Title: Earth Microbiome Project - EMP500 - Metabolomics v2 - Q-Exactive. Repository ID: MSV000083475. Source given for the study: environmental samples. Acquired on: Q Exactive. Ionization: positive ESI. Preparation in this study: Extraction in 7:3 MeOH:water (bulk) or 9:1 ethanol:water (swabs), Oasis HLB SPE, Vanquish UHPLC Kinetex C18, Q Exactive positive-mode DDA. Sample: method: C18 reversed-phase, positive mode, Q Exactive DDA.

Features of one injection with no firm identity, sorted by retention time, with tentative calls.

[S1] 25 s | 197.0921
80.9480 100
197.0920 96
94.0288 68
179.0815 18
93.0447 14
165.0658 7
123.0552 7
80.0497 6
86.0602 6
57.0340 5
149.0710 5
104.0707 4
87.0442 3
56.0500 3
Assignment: Neutral losses: H2O to 179.0815. Ion formula C9H13N2O3+; adduct and structure open.

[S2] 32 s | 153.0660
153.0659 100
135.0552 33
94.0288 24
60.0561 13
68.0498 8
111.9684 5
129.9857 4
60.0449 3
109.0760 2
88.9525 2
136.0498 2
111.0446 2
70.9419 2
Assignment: Neutral losses: H2O to 135.0552. C7H9N2O2+; most likely C7H8N2O2 as [M+H]+. No structure assigned.

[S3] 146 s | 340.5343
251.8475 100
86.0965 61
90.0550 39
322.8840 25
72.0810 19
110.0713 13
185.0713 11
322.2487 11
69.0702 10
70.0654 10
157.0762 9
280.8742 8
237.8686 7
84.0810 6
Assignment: Low-mass fragments fit 110.0713 C5H8N3+, 90.0550 C3H8NO2+, 86.0965 C5H12N+, 72.0810 C4H10N+, 69.0702 C5H9+. No confident formula. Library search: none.

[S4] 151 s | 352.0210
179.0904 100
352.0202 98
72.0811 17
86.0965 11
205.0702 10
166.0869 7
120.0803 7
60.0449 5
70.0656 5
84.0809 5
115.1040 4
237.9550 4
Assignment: Low-mass fragments fit 86.0965 C5H12N+, 72.0811 C4H10N+. No confident formula. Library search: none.

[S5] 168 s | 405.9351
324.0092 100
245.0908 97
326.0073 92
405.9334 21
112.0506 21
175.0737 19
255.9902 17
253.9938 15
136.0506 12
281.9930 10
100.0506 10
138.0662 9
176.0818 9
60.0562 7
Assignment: Low-mass fragments fit 138.0662 C6H8N3O+, 112.0506 C4H6N3O+, 100.0506 C3H6N3O+. No confident formula. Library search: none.

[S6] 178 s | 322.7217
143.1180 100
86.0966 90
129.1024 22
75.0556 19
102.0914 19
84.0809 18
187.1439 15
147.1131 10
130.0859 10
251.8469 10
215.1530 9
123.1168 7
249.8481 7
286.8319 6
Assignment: Low-mass fragments fit 102.0914 C5H12NO+, 86.0966 C5H12N+, 84.0809 C5H10N+, 75.0556 C2H7N2O+. No confident formula. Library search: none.

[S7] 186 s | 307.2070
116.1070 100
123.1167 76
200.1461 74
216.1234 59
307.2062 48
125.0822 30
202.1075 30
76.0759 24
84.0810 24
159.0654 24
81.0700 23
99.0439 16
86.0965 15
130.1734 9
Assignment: Low-mass fragments fit 123.1167 C9H15+, 116.1070 C6H14NO+, 84.0810 C5H10N+, 81.0700 C6H9+, 76.0759 C3H10NO+. No confident formula. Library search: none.

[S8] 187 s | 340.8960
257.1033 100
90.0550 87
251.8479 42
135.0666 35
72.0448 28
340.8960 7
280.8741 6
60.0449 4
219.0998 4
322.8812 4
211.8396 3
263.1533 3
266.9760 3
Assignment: Low-mass fragments fit 135.0666 C6H7N4+, 90.0550 C3H8NO2+, 72.0448 C3H6NO+. No confident formula. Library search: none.

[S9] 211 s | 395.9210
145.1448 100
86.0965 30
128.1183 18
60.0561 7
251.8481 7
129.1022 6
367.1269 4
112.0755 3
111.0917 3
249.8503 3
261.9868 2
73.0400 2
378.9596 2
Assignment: Low-mass fragments fit 145.1448 C6H17N4+, 129.1022 C6H13N2O+, 128.1183 C6H14N3+, 86.0965 C5H12N+. No confident formula. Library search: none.

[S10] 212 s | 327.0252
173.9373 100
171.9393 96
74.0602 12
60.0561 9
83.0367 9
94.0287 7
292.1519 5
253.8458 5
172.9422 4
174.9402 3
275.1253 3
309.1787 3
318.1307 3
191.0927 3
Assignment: Low-mass fragments fit 94.0287 C5H4NO+, 74.0602 C3H8NO+. No confident formula. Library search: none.

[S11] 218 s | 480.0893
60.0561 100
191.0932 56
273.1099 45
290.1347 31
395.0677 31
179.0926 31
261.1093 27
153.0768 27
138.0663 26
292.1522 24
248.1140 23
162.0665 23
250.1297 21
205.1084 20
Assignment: Low-mass fragments fit 153.0768 C6H9N4O+, 138.0663 C6H8N3O+. No confident formula. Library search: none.

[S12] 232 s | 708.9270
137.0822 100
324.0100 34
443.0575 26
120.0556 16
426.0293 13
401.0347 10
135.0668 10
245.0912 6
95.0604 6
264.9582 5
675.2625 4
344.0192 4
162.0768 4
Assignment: Low-mass fragments fit 137.0822 C6H9N4+, 135.0668 C6H7N4+, 120.0556 C6H6N3+, 95.0604 C5H7N2+. No confident formula. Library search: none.

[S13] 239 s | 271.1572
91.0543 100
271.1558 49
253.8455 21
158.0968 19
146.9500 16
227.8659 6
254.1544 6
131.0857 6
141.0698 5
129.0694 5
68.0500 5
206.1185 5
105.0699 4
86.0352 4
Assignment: Low-mass fragments fit 158.0968 C11H12N+, 91.0543 C7H7+, 68.0500 C4H6N+. No confident formula. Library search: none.

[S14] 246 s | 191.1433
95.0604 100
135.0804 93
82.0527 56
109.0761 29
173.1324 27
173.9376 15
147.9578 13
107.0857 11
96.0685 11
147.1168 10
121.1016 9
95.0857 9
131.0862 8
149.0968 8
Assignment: Neutral losses: H2O to 173.1324, C4H8 to 135.0804. Ion formula probably C13H19O+.

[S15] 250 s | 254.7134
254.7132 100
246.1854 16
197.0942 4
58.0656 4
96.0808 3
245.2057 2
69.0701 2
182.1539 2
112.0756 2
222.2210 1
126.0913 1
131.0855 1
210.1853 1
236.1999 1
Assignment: No confident formula. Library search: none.

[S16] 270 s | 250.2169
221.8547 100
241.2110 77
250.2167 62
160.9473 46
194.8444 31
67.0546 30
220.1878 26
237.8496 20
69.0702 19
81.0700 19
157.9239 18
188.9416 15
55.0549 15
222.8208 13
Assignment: Low-mass fragments fit 81.0700 C6H9+, 69.0702 C5H9+, 67.0546 C5H7+. No confident formula. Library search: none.

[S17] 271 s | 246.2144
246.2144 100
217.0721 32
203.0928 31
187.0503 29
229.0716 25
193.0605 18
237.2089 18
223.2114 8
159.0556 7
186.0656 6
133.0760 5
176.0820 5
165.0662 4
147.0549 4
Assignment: No confident formula. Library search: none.

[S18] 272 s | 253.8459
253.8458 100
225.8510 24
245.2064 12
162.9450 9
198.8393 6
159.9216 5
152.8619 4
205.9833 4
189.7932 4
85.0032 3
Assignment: Reads as inorganic or metal-containing ion.

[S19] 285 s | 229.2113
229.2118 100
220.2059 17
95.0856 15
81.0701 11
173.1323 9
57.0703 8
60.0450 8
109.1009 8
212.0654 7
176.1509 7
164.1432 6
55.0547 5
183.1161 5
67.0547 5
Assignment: No confident formula. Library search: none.

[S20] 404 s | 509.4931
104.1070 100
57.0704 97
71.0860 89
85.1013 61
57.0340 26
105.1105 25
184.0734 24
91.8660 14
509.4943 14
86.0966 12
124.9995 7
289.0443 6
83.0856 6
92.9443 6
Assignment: Low-mass fragments fit 104.1070 C5H14NO+, 85.1013 C6H13+, 71.0860 C5H11+, 57.0704 C4H9+, 57.0340 C3H5O+. No confident formula. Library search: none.

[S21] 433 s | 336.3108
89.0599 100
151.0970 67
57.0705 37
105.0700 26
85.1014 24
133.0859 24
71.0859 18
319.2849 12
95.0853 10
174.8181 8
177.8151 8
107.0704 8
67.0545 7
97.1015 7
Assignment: Neutral losses: NH3 to 319.2849. [M+NH4]+ of C18H38O4; probably Triethylene Glycol Monododecyl Ether, CCCCCCCCCCCCOCCOCCOCCO or a near isomer.
Possible structures for C18H38O4 [M+NH4]+ (probability): Triethylene Glycol Monododecyl Ether, CCCCCCCCCCCCOCCOCCOCCO 0.77; 2-[2-[2-(10-methylundecoxy)ethoxy]ethoxy]ethanol, CC(C)CCCCCCCCCOCCOCCOCCO 0.03; something else 0.20

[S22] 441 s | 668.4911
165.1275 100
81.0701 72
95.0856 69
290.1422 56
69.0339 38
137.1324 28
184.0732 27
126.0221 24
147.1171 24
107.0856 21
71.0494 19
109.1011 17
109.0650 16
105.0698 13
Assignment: Low-mass fragments fit 165.1275 C11H17O+, 137.1324 C10H17+, 95.0856 C7H11+, 81.0701 C6H9+, 69.0339 C4H5O+. No confident formula. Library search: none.

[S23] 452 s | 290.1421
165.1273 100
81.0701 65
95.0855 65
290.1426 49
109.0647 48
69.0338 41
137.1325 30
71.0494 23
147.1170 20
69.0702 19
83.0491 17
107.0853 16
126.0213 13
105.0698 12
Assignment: C13H24NO4S+; most likely C13H23NO4S as [M+H]+. No structure assigned.

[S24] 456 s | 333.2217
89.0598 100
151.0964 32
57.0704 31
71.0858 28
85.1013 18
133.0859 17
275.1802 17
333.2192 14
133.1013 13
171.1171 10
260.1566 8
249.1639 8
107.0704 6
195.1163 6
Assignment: Low-mass fragments fit 133.0859 C6H13O3+, 89.0598 C4H9O2+, 85.1013 C6H13+, 71.0858 C5H11+, 57.0704 C4H9+. No confident formula. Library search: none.

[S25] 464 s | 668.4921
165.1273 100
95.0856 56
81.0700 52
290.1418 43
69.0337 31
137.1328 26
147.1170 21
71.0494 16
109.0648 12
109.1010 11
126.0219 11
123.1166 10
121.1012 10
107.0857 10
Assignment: Low-mass fragments fit 165.1273 C11H17O+, 137.1328 C10H17+, 95.0856 C7H11+, 81.0700 C6H9+, 69.0337 C4H5O+. Formula candidates: C38H70NO6S+ 0.13. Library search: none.

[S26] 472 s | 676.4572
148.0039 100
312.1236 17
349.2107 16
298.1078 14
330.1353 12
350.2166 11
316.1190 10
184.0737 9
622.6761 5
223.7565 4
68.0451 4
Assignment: Ion formula probably C37H67NNaO6S+.

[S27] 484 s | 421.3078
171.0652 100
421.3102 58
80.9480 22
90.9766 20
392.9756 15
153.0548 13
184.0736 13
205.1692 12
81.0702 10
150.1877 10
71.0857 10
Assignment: Ion formula C27H42NaO2+; adduct and structure open. Another ion of the same compound would help confirm this.

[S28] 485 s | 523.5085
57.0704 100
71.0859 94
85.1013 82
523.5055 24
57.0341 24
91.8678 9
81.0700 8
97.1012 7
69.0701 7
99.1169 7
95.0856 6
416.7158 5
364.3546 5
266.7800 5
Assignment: Ion formula probably C34H67O3+.

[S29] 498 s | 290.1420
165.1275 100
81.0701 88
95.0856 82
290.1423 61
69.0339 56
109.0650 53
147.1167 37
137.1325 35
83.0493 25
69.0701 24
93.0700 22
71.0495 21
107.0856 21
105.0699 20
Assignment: C13H24NO4S+; most likely C13H23NO4S as [M+H]+. No structure assigned.

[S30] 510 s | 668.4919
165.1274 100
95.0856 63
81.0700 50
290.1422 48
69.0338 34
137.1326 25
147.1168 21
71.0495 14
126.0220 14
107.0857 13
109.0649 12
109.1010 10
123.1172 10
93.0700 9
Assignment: Low-mass fragments fit 165.1274 C11H17O+, 137.1326 C10H17+, 95.0856 C7H11+, 81.0700 C6H9+, 69.0338 C4H5O+. Formula candidates: C38H70NO6S+ 0.16. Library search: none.

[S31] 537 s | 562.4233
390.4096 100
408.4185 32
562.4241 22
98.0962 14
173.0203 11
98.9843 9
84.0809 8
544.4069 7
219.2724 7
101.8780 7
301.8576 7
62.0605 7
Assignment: A weak lead: LPE O-25:2, C30H60NO6P, [M+H]+.
